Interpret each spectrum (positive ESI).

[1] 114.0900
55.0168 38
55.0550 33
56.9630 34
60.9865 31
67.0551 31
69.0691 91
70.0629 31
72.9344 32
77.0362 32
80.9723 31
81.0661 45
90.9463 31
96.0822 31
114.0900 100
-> Ion formula C6H12NO+; adduct and structure open. A better scan would help confirm this. Much of the strong signal is not assigned to this ion. Eluted at 8.0 min.

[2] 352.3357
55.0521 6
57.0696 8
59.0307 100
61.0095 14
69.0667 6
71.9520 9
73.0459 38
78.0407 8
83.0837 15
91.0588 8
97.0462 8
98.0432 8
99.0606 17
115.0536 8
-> Low-mass fragments fit 115.0536 C9H7+, 57.0696 C4H9+. Eluted at 7.9 min.

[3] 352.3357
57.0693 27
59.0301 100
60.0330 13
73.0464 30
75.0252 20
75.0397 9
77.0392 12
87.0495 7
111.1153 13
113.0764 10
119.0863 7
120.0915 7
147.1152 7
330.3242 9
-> Low-mass fragments fit 147.1152 C11H15+, 111.1153 C8H15+, 57.0693 C4H9+. Eluted at 7.9 min.

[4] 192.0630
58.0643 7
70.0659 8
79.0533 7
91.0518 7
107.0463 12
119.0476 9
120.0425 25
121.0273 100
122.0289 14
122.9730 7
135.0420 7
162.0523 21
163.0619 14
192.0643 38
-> Best ion formula, uncertain: C10H10NO3+. (p = 0.59). Eluted at 8.0 min.
Peak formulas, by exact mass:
79.0533: C6H7+
119.0476: C8H7O+ (loss of C2H3NO2)
120.0425: C7H6NO+ (loss of C3H4O2)
121.0273: C7H5O2+ (loss of C3H5NO)
135.0420: C8H7O2+ (loss of C2H3NO)
163.0619: C9H9NO2+•
192.0643: precursor

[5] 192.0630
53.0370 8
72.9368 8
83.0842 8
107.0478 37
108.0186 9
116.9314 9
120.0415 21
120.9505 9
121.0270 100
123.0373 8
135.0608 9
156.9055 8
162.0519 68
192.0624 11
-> Best ion formula, uncertain: C10H10NO3+. (p = 0.59). Eluted at 7.7 min.
Peak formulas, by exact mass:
107.0478: C7H7O+ (loss of C3H3NO2)
121.0270: C7H5O2+ (loss of C3H5NO)
192.0624: precursor

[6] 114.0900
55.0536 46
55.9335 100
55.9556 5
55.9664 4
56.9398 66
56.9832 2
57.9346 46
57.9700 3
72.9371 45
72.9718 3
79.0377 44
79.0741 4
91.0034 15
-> Best ion formula, uncertain: C6H12NO+. A better scan would help confirm this. Much of the strong signal is not assigned to this ion. Eluted at 8.0 min.

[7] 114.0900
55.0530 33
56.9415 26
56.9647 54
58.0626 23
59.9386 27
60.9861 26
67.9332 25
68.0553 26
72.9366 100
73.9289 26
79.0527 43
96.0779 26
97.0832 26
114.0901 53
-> Best ion formula, uncertain: C6H12NO+. Much of the strong signal is not assigned to this ion. Eluted at 7.9 min.

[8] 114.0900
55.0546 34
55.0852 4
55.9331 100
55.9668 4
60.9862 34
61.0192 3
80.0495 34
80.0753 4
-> Ion formula C6H12NO+; adduct and structure open. A better scan would help confirm this. Much of the strong signal is not assigned to this ion. Eluted at 8.1 min.

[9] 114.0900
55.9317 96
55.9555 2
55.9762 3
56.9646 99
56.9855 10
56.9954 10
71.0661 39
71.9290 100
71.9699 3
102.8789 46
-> Best ion formula, uncertain: C6H12NO+. A better scan would help confirm this. Much of the strong signal is not assigned to this ion. Eluted at 7.9 min.

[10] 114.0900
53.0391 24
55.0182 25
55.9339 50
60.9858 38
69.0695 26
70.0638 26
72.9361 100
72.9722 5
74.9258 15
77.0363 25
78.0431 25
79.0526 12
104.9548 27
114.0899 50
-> Ion formula C6H12NO+; adduct and structure open. A better scan would help confirm this. Much of the strong signal is not assigned to this ion. Eluted at 7.7 min.

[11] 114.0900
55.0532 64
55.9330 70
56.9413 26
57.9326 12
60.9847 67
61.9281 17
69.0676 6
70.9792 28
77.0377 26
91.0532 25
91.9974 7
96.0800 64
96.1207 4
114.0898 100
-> Best ion formula, uncertain: C6H12NO+. Much of the strong signal is not assigned to this ion. Eluted at 8.1 min.

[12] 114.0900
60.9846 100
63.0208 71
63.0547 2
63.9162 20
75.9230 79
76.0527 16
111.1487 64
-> Best ion formula, uncertain: C6H12NO+. A better scan would help confirm this. Much of the strong signal is not assigned to this ion. Eluted at 7.7 min.

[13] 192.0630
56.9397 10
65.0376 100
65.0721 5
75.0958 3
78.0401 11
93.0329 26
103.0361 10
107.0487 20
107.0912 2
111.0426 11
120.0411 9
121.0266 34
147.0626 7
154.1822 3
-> Best ion formula, uncertain: C10H10NO3+. A better scan would help confirm this. (p = 0.73). Eluted at 7.7 min.
Peak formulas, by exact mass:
65.0376: C5H5+
93.0329: C6H5O+ (loss of C4H5NO2)
107.0487: C7H7O+ (loss of C3H3NO2)
111.0426: C6H7O2+ (loss of C4H3NO)
121.0266: C7H5O2+ (loss of C3H5NO)

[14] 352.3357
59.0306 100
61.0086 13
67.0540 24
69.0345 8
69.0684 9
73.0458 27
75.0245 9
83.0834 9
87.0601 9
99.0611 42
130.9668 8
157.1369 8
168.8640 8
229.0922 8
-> Low-mass fragments fit 69.0684 C5H9+, 67.0540 C5H7+. Eluted at 7.8 min.

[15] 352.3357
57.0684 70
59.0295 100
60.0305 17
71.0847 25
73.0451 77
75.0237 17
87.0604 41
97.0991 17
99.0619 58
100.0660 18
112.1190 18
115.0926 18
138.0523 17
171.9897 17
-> Low-mass fragments fit 71.0847 C5H11+, 57.0684 C4H9+. Eluted at 7.7 min.

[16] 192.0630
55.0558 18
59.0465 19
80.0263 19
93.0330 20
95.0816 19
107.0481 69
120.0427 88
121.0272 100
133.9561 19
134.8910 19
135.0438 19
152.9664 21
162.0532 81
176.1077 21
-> Likely formula C10H9NO3 ([M+H]+, ion C10H10NO3+). A better scan would help confirm this. (p = 0.72). Eluted at 7.9 min.
Peak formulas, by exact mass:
93.0330: C6H5O+ (loss of C4H5NO2)
107.0481: C7H7O+ (loss of C3H3NO2)
120.0427: C7H6NO+ (loss of C3H4O2)
121.0272: C7H5O2+ (loss of C3H5NO)
135.0438: C8H7O2+ (loss of C2H3NO)
162.0532: C9H8NO2+ (loss of CH2O)

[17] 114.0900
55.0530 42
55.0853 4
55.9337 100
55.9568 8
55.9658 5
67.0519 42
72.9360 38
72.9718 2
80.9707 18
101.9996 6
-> Ion formula C6H12NO+; adduct and structure open. A better scan would help confirm this. Much of the strong signal is not assigned to this ion. Eluted at 7.8 min.

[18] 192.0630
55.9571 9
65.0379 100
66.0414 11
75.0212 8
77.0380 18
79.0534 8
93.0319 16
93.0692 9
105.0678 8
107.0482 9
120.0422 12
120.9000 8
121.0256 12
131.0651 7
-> Best ion formula, uncertain: C10H10NO3+. A better scan would help confirm this. (p = 0.80). Eluted at 8.0 min.
Peak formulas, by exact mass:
65.0379: C5H5+
77.0380: C6H5+
79.0534: C6H7+
93.0319: C6H5O+ (loss of C4H5NO2)
93.0692: C7H9+ (loss of C3HNO3)
107.0482: C7H7O+ (loss of C3H3NO2)

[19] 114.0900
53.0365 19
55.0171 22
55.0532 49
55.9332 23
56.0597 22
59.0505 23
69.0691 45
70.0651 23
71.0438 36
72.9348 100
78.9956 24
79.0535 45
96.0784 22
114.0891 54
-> Likely formula C6H11NO ([M+H]+, ion C6H12NO+). Eluted at 7.8 min.

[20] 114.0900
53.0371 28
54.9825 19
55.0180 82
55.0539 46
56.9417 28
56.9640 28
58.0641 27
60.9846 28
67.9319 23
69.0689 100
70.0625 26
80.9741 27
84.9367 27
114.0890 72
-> Likely formula C6H11NO ([M+H]+, ion C6H12NO+). (p = 0.80). Eluted at 7.8 min.
Structure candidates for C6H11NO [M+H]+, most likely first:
Caprolactam, OC1=NCCCCC1, p=11%
3-amino-2,2-dimethylcyclobutan-1-one, CC1(C)C(=O)CC1N, p=3%
none of these, p=86%
Peak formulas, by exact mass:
53.0371: C4H5+ (loss of C2H7NO)
55.0180: C3H3O+ (loss of C3H9N)
55.0539: C4H7+ (loss of C2H5NO)
58.0641: C3H8N+ (loss of C3H4O)
69.0689: C5H9+ (loss of CH3NO)

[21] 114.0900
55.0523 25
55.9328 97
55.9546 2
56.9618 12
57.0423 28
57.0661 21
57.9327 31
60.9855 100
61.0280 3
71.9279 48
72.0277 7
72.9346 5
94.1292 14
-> Ion formula C6H12NO+; adduct and structure open. A better scan would help confirm this. Much of the strong signal is not assigned to this ion. Eluted at 7.9 min.

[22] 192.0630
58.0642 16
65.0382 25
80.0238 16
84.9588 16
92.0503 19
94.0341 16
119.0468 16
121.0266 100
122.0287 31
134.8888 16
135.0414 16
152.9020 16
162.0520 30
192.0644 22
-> Best ion formula, uncertain: C10H10NO3+. A better scan would help confirm this. Eluted at 7.8 min.

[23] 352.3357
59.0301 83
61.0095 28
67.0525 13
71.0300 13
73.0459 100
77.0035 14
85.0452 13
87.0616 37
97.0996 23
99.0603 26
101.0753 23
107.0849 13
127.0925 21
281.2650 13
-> Low-mass fragments fit 107.0849 C8H11+, 97.0996 C7H13+. Eluted at 7.8 min.

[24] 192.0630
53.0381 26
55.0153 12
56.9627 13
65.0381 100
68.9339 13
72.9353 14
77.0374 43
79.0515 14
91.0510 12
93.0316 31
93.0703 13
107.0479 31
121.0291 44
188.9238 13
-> Best ion formula, uncertain: C10H10NO3+. A better scan would help confirm this. (p = 0.75). Eluted at 7.8 min.
Peak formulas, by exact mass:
53.0381: C4H5+
65.0381: C5H5+
77.0374: C6H5+
107.0479: C7H7O+ (loss of C3H3NO2)

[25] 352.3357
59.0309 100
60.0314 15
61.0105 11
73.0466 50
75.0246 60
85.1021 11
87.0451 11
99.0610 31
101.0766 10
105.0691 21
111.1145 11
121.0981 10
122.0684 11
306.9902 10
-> Low-mass fragments fit 105.0691 C8H9+. Eluted at 8.1 min.

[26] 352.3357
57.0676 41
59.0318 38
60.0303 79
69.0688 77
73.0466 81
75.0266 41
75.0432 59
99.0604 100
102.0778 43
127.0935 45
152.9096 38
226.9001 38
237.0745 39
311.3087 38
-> Low-mass fragments fit 75.0432 C3H7O2+, 69.0688 C5H9+. Eluted at 8.0 min.

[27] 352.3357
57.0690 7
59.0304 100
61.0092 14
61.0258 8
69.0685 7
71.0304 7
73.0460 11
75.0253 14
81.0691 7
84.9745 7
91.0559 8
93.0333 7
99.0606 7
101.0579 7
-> Low-mass fragments fit 93.0333 C6H5O+, 81.0691 C6H9+, 69.0685 C5H9+, 57.0690 C4H9+. Eluted at 8.0 min.

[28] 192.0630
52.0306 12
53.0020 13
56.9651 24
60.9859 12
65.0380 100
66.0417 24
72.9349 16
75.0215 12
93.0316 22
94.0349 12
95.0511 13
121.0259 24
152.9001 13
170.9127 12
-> Best ion formula, uncertain: C10H10NO3+. A better scan would help confirm this. Much of the strong signal is not assigned to this ion. Eluted at 7.9 min.

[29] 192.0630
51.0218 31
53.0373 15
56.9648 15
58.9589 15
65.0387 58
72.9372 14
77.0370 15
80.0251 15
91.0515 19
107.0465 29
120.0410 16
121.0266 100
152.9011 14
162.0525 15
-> Likely formula C10H9NO3 ([M+H]+, ion C10H10NO3+). A better scan would help confirm this. (p = 0.74). Eluted at 8.0 min.
Peak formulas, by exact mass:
51.0218: C4H3+
53.0373: C4H5+
65.0387: C5H5+
77.0370: C6H5+
80.0251: C5H4O+•
121.0266: C7H5O2+ (loss of C3H5NO)

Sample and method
Organism or sample type: Brachypodium distachyon
Mass spectrometer: 6520 Quadrupole Time-of-Flight LC/MS
Strain: Bd21 and SBW25
Material: plant growth solution
Data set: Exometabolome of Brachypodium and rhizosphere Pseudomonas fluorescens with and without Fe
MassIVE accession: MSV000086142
